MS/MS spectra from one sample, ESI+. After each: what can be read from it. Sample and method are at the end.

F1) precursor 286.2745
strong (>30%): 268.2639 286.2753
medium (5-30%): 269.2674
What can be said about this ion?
Composition C17H36NO2+; not identified further. A better scan would help confirm this. Elutes at 7.3 min.

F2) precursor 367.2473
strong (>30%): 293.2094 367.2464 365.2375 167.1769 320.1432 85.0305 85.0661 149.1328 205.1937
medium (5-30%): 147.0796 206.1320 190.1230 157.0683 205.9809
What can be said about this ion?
Fragments with one fitting formula: 149.1328 C11H17+, 85.0661 C5H9O+. No formula scored well. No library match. Elutes at 7.4 min.

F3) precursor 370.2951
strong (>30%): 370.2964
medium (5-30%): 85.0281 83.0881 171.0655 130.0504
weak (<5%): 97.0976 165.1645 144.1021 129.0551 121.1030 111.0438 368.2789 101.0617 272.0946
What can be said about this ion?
Ion formula probably C21H40NO4+. Elutes at 7.4 min.

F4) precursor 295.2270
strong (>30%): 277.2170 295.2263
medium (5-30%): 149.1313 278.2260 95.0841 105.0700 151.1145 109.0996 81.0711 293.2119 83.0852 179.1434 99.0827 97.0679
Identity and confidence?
Tentative formulas, best first: C18H31O3+ (score 0.90, explains 49%). If right, neutral C18H30O3, [M+H]+. If C18H31O3+: assigned ions: 277.2170 C18H29O2+, 179.1434 C12H19O+, 105.0700 C8H9+, 83.0852 C6H11+, 81.0711 C6H9+. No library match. Elutes at 7.5 min.

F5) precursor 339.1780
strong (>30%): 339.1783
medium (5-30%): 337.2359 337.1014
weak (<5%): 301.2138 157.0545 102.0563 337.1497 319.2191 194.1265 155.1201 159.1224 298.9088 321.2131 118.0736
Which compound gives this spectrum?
Ion formula probably C16H28NaO6+. Another ion of the same compound would help confirm this. Elutes at 7.6 min.

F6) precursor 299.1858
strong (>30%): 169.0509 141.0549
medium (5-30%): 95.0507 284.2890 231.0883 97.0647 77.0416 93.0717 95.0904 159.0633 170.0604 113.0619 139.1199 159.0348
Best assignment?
[M+H]+ of C16H26O5; best candidate, uncertain: Artemether, COC1OC2OC3(C)CCC4C(C)CCC(C1C)C24OO3. Estimated probability 0.50. Elutes at 7.6 min.
Peak assignments: 95.0507 C6H7O+ | 97.0647 C6H9O+ | 141.0549 C7H9O3+ (C9H18O2 lost) | 169.0509 C8H9O4+ (C8H18O lost)
Ranked candidates for C16H26O5 [M+H]+: Artemether, COC1OC2OC3(C)CCC4C(C)CCC(C1C)C24OO3, p=0.50 | dibutyl 7-oxabicyclo[2.2.1]heptane-2,3-dicarboxylate, CCCCOC(=O)C1C2CCC(O2)C1C(=O)OCCCC, p=0.10 | dibutyl 7-oxabicyclo[4.1.0]heptane-2,3-dicarboxylate, CCCCOC(=O)C1CCC2OC2C1C(=O)OCCCC, p=0.05 | other, p=0.35

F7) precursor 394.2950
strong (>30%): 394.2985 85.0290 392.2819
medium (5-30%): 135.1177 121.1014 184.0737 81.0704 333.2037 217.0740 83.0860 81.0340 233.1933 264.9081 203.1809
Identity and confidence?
Ion formula probably C23H40NO4+. Estimated probability 0.82. Elutes at 7.6 min.
Peak assignments: 81.0340 C5H5O+ | 81.0704 C6H9+ | 83.0860 C6H11+ | 85.0290 C4H5O2+ | 121.1014 C9H13+ | 135.1177 C10H15+ | 184.0737 C9H12O4+• | 203.1809 C15H23+ (C8H17NO4 lost) | 394.2985 precursor

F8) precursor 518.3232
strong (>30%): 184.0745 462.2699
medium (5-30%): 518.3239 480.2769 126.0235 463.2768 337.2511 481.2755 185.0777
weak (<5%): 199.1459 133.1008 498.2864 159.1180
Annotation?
Tentatively the lipid LPC 18:3 (C26H48NO7P, [M+H]+). Estimated probability 0.58. Elutes at 7.6 min.
Peak assignments: 159.1180 C12H15+ | 184.0745 C5H15NO4P+ | 337.2511 C17H38O4P+ (C9H11NO3 lost) | 518.3239 precursor

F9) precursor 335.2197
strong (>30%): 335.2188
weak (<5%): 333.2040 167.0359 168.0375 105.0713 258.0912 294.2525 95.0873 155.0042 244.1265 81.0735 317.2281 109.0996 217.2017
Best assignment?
Fragments with one fitting formula: 105.0713 C8H9+. No formula scored well. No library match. Elutes at 7.7 min.

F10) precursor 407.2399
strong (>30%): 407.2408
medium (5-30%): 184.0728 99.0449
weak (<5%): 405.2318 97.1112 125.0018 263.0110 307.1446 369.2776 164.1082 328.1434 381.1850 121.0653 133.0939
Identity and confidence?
Fragments with one fitting formula: 164.1082 C10H14NO+, 99.0449 C5H7O2+. No formula scored well. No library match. Elutes at 7.7 min.

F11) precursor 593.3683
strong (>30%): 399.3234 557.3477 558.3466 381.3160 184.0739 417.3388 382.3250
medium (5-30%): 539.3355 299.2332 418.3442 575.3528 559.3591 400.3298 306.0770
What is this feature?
Mass differences fit C6H8O6 to 417.3388. No formula scored well. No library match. Elutes at 7.7 min.

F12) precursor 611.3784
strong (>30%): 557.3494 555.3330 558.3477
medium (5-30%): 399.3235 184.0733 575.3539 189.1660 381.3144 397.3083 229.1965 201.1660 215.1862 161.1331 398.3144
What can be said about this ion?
Mass differences fit 3 H2O to 557.3494. Fragments with one fitting formula: 161.1331 C12H17+. No formula scored well. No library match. Elutes at 7.7 min.

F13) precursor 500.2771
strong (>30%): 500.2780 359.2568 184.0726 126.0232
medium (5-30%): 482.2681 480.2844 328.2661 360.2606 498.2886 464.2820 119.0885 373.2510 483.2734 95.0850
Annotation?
Ion formula probably C25H43NO7P+. Elutes at 7.7 min.

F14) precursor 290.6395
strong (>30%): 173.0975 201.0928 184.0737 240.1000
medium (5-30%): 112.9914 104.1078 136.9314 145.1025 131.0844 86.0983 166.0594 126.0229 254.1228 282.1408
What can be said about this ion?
No formula scored well. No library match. Elutes at 7.8 min.

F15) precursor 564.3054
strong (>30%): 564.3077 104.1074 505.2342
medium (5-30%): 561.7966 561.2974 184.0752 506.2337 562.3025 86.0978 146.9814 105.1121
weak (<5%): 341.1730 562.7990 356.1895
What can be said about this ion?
Tentatively the lipid LPC 20:5 (C28H48NO7P, [M+Na]+). Estimated probability 0.66. Elutes at 7.8 min.
Peak assignments: 86.0978 C5H12N+ | 104.1074 C5H14NO+ | 505.2342 C25H39NaO7P+ (C3H9N lost) | 506.2337 C24H38NNaO7P+ (C4H10 lost)

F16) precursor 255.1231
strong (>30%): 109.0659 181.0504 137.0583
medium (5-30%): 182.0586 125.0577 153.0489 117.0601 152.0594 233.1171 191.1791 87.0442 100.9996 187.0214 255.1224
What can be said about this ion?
Ion formula probably C13H19O5+. Estimated probability 0.63. Elutes at 7.8 min.
Peak assignments: 87.0442 C4H7O2+ (C9H12O3 lost) | 109.0659 C7H9O+ (C6H10O4 lost) | 181.0504 C9H9O4+ (C4H10O lost) | 182.0586 C9H10O4+• | 255.1224 precursor

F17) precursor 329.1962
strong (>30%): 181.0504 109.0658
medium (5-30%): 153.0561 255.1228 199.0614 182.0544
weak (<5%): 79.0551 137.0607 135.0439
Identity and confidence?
C17H29O6+; most likely C17H28O6 as [M+H]+. No structure assigned. Estimated probability 0.82. Elutes at 7.8 min.
Peak assignments: 79.0551 C6H7+ | 109.0658 C7H9O+ | 137.0607 C8H9O2+ (C9H20O4 lost) | 153.0561 C8H9O3+ (C9H20O3 lost) | 181.0504 C9H9O4+ (C8H20O2 lost) | 199.0614 C9H11O5+ (C8H18O lost)
Ranked candidates for C17H28O6 [M+H]+: 2,3-bis(butoxycarbonyl)cyclohexane-1-carboxylic acid, CCCCOC(=O)C1CCCC(C(=O)O)C1C(=O)OCCCC, p=0.15 | 3,5-bis(butoxycarbonyl)cyclohexane-1-carboxylic acid, CCCCOC(=O)C1CC(C(=O)O)CC(C(=O)OCCCC)C1, p=0.08 | 3,4-bis(butoxycarbonyl)cyclohexane-1-carboxylic acid, CCCCOC(=O)C1CCC(C(=O)O)CC1C(=O)OCCCC, p=0.06 | CC(C)COC(=O)C1CCCC(C(=O)O)C1C(=O)OCC(C)C, p=0.06 | 2,6-bis(butoxycarbonyl)cyclohexane-1-carboxylic acid, CCCCOC(=O)C1CCCC(C(=O)OCCCC)C1C(=O)O, p=0.04 | other, p=0.61

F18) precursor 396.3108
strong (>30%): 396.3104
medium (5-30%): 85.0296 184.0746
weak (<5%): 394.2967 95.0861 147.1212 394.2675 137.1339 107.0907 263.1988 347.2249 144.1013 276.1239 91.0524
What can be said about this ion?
Fragments with one fitting formula: 137.1339 C10H17+, 95.0861 C7H11+, 85.0296 C4H5O2+. No formula scored well. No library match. Elutes at 7.9 min.

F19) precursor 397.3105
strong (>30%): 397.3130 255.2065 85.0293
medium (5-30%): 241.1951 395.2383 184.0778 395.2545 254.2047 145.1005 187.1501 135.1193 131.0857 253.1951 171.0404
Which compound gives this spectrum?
Ion formula probably C27H41O2+. Elutes at 7.9 min.

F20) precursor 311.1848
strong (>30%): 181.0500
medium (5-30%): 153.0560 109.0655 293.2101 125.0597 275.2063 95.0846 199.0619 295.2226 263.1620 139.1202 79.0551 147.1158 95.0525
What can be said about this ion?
Ion formula probably C17H27O5+. Estimated probability 0.84. Elutes at 7.9 min.
Peak assignments: 79.0551 C6H7+ | 109.0655 C7H9O+ | 125.0597 C7H9O2+ (C10H18O3 lost) | 153.0560 C8H9O3+ (C9H18O2 lost) | 181.0500 C9H9O4+ (C8H18O lost) | 199.0619 C9H11O5+ (C8H16 lost)

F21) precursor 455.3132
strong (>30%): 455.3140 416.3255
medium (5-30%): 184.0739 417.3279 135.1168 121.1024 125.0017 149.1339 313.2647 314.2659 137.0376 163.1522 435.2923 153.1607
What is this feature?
Fragments with one fitting formula: 149.1339 C11H17+, 121.1024 C9H13+. No formula scored well. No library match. Elutes at 7.9 min.

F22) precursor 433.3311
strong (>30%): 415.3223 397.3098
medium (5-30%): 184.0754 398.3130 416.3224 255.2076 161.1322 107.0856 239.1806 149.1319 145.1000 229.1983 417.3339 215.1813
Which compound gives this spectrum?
Composition C27H45O4+; not identified further. Elutes at 7.9 min.

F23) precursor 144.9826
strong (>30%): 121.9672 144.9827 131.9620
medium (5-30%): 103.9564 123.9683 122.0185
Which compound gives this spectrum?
Reads as inorganic or metal-containing ion. Estimated probability 0.80. Elutes at 7.9 min.

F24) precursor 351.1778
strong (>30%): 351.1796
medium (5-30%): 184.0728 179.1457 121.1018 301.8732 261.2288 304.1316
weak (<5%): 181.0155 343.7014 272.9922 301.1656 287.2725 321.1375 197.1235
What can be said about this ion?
Fragments with one fitting formula: 121.1018 C9H13+. No formula scored well. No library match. Elutes at 7.9 min.

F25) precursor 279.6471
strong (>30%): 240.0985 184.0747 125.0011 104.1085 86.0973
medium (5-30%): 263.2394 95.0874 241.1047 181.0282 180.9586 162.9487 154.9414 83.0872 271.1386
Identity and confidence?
No formula scored well. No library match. Elutes at 8.0 min.

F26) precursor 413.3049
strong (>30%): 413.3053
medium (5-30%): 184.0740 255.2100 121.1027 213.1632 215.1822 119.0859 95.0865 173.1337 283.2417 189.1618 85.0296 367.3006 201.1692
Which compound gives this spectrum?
Mass differences fit CH2O2 to 367.3006. Fragments with one fitting formula: 173.1337 C13H17+, 121.1027 C9H13+, 119.0859 C9H11+, 95.0865 C7H11+, 85.0296 C4H5O2+. No formula scored well. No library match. Elutes at 8.0 min.

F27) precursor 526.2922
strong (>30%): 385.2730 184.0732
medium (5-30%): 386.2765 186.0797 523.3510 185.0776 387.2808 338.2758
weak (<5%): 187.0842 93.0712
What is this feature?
Composition C27H45NO7P+; not identified further. Elutes at 8.0 min.

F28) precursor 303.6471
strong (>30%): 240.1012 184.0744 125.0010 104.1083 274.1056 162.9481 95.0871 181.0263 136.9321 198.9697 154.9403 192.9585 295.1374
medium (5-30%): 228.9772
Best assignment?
No formula scored well. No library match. Elutes at 8.1 min.

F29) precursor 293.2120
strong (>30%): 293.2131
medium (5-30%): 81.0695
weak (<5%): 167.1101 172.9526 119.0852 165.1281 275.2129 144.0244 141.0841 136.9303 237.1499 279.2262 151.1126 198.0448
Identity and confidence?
Ion formula probably C18H29O3+. A better scan would help confirm this. Elutes at 8.1 min.

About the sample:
Organism or sample type: Mus musculus
MS platform: maXis 4G
Study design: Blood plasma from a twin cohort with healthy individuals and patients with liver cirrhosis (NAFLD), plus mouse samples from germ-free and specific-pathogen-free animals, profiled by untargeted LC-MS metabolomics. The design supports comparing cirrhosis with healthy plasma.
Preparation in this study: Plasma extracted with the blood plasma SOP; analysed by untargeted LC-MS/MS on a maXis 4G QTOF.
This injection: group: germ-free mouse
Title: Nobel twin study blood plasma
Tags: blood, serum, twins, NAFLD, Cirrhosis
